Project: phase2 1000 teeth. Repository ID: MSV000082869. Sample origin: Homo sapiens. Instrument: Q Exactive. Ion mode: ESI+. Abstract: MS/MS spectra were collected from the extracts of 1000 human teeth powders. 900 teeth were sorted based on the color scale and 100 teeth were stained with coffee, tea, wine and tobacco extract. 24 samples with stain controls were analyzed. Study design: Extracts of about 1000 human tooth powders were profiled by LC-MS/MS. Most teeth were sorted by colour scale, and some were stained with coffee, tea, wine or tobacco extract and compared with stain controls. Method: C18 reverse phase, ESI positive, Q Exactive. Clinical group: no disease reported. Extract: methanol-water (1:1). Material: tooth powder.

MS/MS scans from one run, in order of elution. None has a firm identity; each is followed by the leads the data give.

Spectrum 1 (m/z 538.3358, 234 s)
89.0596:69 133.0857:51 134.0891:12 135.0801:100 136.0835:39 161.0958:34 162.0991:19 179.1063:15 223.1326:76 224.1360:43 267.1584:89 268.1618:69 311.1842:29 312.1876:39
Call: Small ions: 135.0801 C9H11O+, 133.0857 C6H13O3+, 89.0596 C4H9O2+. Possible markers: 133.0857 (polyethylene glycol unit), 89.0596 (polyethylene glycol unit). No confident formula. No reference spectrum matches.

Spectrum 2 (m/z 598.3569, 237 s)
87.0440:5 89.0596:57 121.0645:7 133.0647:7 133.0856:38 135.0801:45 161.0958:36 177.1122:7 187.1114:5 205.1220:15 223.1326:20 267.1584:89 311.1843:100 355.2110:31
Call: Tentatively CC(C)(c1ccc(OCCOCCOCCOCCO)cc1)c1ccc(OCCOCCOCCOCCO)cc1 or a related isomer (C31H48O10, [M+NH4]+). Class: Benzene and substituted derivatives. Confidence 0.51.
Peaks:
355.2110 C19H31O6+
311.1843 C17H27O5+
267.1584 C15H23O4+
223.1326 C13H19O3+
205.1220 C13H17O2+
187.1114 C13H15O+
177.1122 C8H17O4+
161.0958 C11H13O+
135.0801 C9H11O+
133.0856 C6H13O3+
133.0647 C9H9O+
121.0645 C8H9O+
89.0596 C4H9O2+
87.0440 C4H7O2+
Possible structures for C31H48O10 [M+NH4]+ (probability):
CC(C)(c1ccc(OCCOCCOCCOCCO)cc1)c1ccc(OCCOCCOCCOCCO)cc1, p=37%
CCC(c1ccc(OCCOCCOCCOCCO)cc1)c1ccc(OCCOCCOCCOCCO)cc1, p=7%
CC(C)(c1ccc(OCCOCCOCCO)cc1)c1ccc(OCCOCCOCCOCCO)c(CCO)c1, p=3%
other, p=53%

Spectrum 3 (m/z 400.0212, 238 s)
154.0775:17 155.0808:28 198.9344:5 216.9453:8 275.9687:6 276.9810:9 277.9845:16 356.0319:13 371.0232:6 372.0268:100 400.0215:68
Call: Losses from the precursor: CO to 372.0268, CO2 to 356.0319. No confident formula. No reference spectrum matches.

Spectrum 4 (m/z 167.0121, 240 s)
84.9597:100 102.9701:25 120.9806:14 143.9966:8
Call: Reads as inorganic or metal-containing ion. Confidence 0.80.

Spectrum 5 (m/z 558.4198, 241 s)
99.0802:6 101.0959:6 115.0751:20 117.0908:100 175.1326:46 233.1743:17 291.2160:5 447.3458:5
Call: Tentatively PPG (9), CC(O)COC(C)COC(C)COC(C)COC(C)COC(C)COC(C)COC(C)COC(C)CO (C27H56O10, [M+NH4]+). Class: Organooxygen compounds. Confidence 0.67.
Peaks:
291.2160 C15H31O5+
233.1743 C12H25O4+
175.1326 C9H19O3+
117.0908 C6H13O2+
115.0751 C6H11O2+
101.0959 C6H13O+
99.0802 C6H11O+
Possible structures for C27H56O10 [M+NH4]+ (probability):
PPG (9), CC(O)COC(C)COC(C)COC(C)COC(C)COC(C)COC(C)COC(C)COC(C)CO, p=67%
other, p=33%

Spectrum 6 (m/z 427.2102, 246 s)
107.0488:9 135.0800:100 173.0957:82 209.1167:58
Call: Tentatively C=C(C)C(=O)OCC(O)COc1ccc(C(C)(C)c2ccc(OCC3CO3)cc2)cc1 or a related isomer (C25H30O6, [M+H]+). Class: Benzene and substituted derivatives. Confidence 0.52.
Peaks:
209.1167 C12H17O3+
173.0957 C12H13O+
135.0800 C9H11O+
107.0488 C7H7O+
Possible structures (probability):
C=C(C)C(=O)OCC(O)COc1ccc(C(C)(C)c2ccc(OCC3CO3)cc2)cc1 as [M+H]+, p=15%
C=C(C)C(=O)OCC(O)COc1ccc(C(C)(C)c2ccc(OCC(O)CO)cc2)cc1 as [M+H-H2O]+ (in silico), p=3%
other, p=82%

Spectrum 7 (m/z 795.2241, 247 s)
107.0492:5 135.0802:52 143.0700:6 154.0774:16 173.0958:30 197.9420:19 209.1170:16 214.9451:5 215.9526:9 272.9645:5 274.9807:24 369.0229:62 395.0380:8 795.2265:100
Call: Small ions: 143.0700 C7H11O3+, 135.0802 C9H11O+, 107.0492 C7H7O+. No confident formula. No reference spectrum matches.

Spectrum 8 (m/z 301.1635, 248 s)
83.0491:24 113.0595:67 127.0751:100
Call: Ion C15H25O6+, likely [M+H]+ of C15H24O6; structure open. Confidence 0.90.
Peaks:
127.0751 C7H11O2+
113.0595 C6H9O2+
83.0491 C5H7O+
Possible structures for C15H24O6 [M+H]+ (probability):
C=C(C)C(=O)OCCOCCOCCOC(=O)C(C)=CC (in silico), p=20%
other, p=80%

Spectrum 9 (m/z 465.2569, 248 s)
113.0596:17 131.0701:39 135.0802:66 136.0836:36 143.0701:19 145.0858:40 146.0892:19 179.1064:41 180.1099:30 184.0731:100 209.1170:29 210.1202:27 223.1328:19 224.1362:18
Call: Small ions: 145.0858 C7H13O3+, 143.0701 C7H11O3+, 135.0802 C9H11O+, 131.0701 C6H11O3+, 113.0596 C6H9O2+. No confident formula. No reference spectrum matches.

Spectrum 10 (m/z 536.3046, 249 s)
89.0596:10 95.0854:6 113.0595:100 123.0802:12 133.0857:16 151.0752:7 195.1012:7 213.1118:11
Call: Ion C25H46NO11+, likely [M+NH4]+ of C25H42O11; structure open. Class: Carboxylic acids and derivatives. Confidence 0.77.
Peaks:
213.1118 C11H17O4+
195.1012 C11H15O3+
151.0752 C9H11O2+
133.0857 C6H13O3+
123.0802 C8H11O+
113.0595 C6H9O2+
95.0854 C7H11+
89.0596 C4H9O2+

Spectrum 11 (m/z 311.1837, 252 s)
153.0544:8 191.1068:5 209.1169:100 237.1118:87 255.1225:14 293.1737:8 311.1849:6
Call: Ion C17H27O5+, likely [M+H]+ of C17H26O5; structure open. Confidence 0.83.
Peaks:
311.1849 C17H27O5+ (precursor)
293.1737 C17H25O4+ (H2O lost)
255.1225 C13H19O5+ (C4H8 lost)
237.1118 C13H17O4+ (C4H10O lost)
209.1169 C12H17O3+
191.1068 C12H15O2+
153.0544 C8H9O3+

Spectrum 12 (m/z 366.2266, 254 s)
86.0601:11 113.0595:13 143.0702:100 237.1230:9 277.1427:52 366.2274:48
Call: Ion formula probably C20H32NO5+. Confidence 0.84.
Peaks:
366.2274 C20H32NO5+ (precursor)
277.1427 C16H21O4+ (C4H11NO lost)
143.0702 C7H11O3+
113.0595 C6H9O2+
86.0601 C4H8NO+

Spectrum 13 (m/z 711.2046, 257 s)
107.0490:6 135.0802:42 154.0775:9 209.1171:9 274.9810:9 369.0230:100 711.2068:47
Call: Small ions: 135.0802 C9H11O+, 107.0490 C7H7O+. No confident formula. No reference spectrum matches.

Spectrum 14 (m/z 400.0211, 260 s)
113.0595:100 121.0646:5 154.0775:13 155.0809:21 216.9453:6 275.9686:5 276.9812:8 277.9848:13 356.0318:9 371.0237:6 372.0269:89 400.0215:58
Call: Ion formula probably C15H13N3NaO5P2+. Confidence 0.58.
Peaks:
400.0215 C15H13N3NaO5P2+ (precursor)
372.0269 C14H13N3NaO4P2+ (CO lost)
356.0318 C14H13N3NaO3P2+ (CO2 lost)
277.9848 C8H7N3NaO3P2+
276.9812 C12H7O4P2+
275.9686 C8H5N3NaO3P2+
121.0646 C8H9O+
113.0595 C6H9O2+

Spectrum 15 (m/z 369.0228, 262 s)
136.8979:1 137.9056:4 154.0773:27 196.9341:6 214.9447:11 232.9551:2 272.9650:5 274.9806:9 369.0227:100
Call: Reads as inorganic or metal-containing ion. Confidence 0.80.

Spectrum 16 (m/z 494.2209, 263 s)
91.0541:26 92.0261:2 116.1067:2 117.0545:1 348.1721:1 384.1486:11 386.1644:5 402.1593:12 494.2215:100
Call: Small ions: 116.1067 C6H14NO+, 91.0541 C7H7+. Possible markers: 91.0541 (benzyl or tropylium). Formula candidates: C25H38NO5P2+ 0.29. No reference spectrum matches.

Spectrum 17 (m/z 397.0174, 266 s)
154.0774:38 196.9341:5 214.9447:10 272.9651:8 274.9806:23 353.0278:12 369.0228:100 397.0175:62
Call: Losses from the precursor: CO to 369.0228, CO2 to 353.0278. Formula candidates: C19H14BrN2O3+ 0.39. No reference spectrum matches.

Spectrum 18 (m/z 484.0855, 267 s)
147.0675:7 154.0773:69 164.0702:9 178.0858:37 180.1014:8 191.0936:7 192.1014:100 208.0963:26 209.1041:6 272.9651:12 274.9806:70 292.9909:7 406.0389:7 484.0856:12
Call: No confident formula. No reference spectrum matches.

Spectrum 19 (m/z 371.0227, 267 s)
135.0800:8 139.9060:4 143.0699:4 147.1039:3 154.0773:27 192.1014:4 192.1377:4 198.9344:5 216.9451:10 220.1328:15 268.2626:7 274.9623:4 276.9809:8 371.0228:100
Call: Reads as inorganic or metal-containing ion. A better scan would help confirm this. Confidence 0.78.

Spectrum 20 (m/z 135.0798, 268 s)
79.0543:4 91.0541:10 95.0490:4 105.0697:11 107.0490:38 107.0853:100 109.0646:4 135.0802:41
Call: Ion C9H11O+, likely [M+H]+ of C9H10O; structure open. Class: Benzene and substituted derivatives. Confidence 0.87.
Peaks:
135.0802 C9H11O+ (precursor)
109.0646 C7H9O+ (C2H2 lost)
107.0853 C8H11+ (CO lost)
107.0490 C7H7O+ (C2H4 lost)
105.0697 C8H9+ (CH2O lost)
95.0490 C6H7O+ (C3H4 lost)
91.0541 C7H7+ (C2H4O lost)
79.0543 C6H7+ (C3H4O lost)
Possible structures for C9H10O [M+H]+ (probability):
3,4-Dimethylbenzaldehyde, Cc1ccc(C=O)cc1C, p=15%
2,4-Dimethylbenzaldehyde, Cc1ccc(C=O)c(C)c1, p=7%
3,5-Dimethylbenzaldehyde, Cc1cc(C)cc(C=O)c1, p=4%
other, p=74%

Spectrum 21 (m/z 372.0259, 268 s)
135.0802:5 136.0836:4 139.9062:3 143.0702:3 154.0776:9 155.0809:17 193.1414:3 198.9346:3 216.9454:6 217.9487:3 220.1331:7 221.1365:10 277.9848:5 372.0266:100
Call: Reads as inorganic or metal-containing ion. A better scan would help confirm this. Confidence 0.78.

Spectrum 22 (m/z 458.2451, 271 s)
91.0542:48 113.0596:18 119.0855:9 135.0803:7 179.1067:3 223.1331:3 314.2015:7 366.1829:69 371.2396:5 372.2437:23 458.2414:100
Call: Losses from the precursor: C3H2O3 to 372.2437. Small ions: 135.0803 C9H11O+, 119.0855 C9H11+, 113.0596 C6H9O2+, 91.0542 C7H7+. Possible markers: 91.0542 (benzyl or tropylium). No confident formula. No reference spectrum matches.

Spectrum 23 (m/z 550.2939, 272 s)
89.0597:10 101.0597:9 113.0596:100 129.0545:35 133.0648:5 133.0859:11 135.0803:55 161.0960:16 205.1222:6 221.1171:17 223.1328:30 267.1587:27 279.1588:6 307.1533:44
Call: Small ions: 135.0803 C9H11O+, 133.0859 C6H13O3+, 129.0545 C6H9O3+, 113.0596 C6H9O2+, 101.0597 C5H9O2+, 89.0597 C4H9O2+. Formula candidates: C28H44N3O6S+ 0.42. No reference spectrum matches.

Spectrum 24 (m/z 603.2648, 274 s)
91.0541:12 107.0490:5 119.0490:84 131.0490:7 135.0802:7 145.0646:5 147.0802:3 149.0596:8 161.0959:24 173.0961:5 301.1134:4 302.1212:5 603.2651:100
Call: Ion formula probably C28H43O14+. Another ion of the same compound would help confirm this. Confidence 0.56.
Peaks:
603.2651 C28H43O14+ (precursor)
301.1134 C10H21O10+
173.0961 C12H13O+
161.0959 C11H13O+
149.0596 C9H9O2+
147.0802 C10H11O+
145.0646 C10H9O+
135.0802 C9H11O+
131.0490 C9H7O+
119.0490 C8H7O+
107.0490 C7H7O+
91.0541 C7H7+

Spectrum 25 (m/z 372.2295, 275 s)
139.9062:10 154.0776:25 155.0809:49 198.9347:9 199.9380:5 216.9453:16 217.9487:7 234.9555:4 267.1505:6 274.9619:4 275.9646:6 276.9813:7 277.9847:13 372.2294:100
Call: Small ions: 155.0809 C7H11N2O2+. No confident formula. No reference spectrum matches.

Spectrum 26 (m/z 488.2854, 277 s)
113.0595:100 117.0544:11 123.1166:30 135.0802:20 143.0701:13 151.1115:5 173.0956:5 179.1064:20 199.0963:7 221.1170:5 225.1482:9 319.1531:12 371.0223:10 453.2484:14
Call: Ion C24H42NO9+, likely [M+NH4]+ of C24H38O9; structure open. A better scan would help confirm this. Confidence 0.73.
Peaks:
453.2484 C24H37O8+ (H2O + NH3 lost)
225.1482 C13H21O3+
221.1170 C13H17O3+
199.0963 C10H15O4+
179.1064 C11H15O2+
173.0956 C12H13O+
151.1115 C10H15O+
143.0701 C7H11O3+
135.0802 C9H11O+
123.1166 C9H15+
117.0544 C5H9O3+
113.0595 C6H9O2+

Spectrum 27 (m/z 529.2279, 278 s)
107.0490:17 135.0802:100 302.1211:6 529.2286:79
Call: Formula candidates: C25H37O12+ 0.69. The first would be C25H36O12 as [M+H]+. Assuming C25H37O12+: fragments: 135.0802 C9H11O+, 107.0490 C7H7O+. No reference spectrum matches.

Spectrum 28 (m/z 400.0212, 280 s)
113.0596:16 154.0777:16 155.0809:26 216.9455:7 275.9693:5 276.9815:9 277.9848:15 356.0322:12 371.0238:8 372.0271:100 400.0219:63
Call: Losses from the precursor: CO to 372.0271, CO2 to 356.0322. Small ions: 155.0809 C7H11N2O2+, 113.0596 C6H9O2+. No confident formula. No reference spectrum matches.

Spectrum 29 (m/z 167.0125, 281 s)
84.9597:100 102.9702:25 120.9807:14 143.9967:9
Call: Reads as inorganic or metal-containing ion. Confidence 0.80.
